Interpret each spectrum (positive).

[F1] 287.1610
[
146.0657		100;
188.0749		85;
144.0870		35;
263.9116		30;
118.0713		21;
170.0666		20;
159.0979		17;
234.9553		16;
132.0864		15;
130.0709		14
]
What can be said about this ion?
Best ion formula, uncertain: C13H23N2O5+. Another ion of the same compound would help confirm this. Much of the strong signal is not assigned to this ion. Retention 76 s.

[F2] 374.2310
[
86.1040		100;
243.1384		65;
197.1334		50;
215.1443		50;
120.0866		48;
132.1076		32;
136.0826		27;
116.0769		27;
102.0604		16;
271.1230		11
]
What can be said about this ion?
Best ion formula, uncertain: C17H32N3O6+. Retention 205 s.

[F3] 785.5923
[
357.2820		100 <C24H37O2+>;
373.2769		92 <C24H37O3+>;
355.2664		73 <C24H35O2+>;
391.2869		41 <C24H39O4+>;
309.2616		38 <C23H33+>;
374.2805		29;
358.2852		28;
356.2699		23;
337.2555		16 <C24H33O+>;
339.2715		13 <C24H35O+>
]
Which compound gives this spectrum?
Best ion formula, uncertain: C48H81O8+. Retention 350 s.

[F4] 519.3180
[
184.0786		100;
449.2599		60 <C24H38N2O4P+ loss of CH10O3>;
519.3174		40 <C25H48N2O7P+ precursor>;
467.2706		31 <C24H40N2O5P+ loss of CH8O2>;
431.2491		27 <C24H36N2O3P+ loss of CH12O4>;
517.3547		16;
483.3061		13;
450.2630		13;
413.2381		10;
432.2506		8
]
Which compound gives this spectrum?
Best ion formula, uncertain: C25H48N2O7P+. Another ion of the same compound would help confirm this. Retention 382 s.

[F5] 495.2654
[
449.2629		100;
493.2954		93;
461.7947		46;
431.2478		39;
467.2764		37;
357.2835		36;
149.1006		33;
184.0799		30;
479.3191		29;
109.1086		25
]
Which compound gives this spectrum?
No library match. No formula scored well. Neutral losses: CH2O2 to 449.2629, CH2O2 + H2O to 431.2478. Retention 385 s.

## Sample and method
Sample origin: Mus musculus
Mass spectrometer: impact
Latitude and longitude as deposited: 32.84 N, 117.26 W
Time: day 35 post-infection
Method: LC-MS C18 positive ESI, maXis Impact
Material: feces
Extract: 50% methanol
Treatment: Trypanosoma cruzi infection (CL+Luc)
Health: Chagas disease (infected)
Infection phase: post
MassIVE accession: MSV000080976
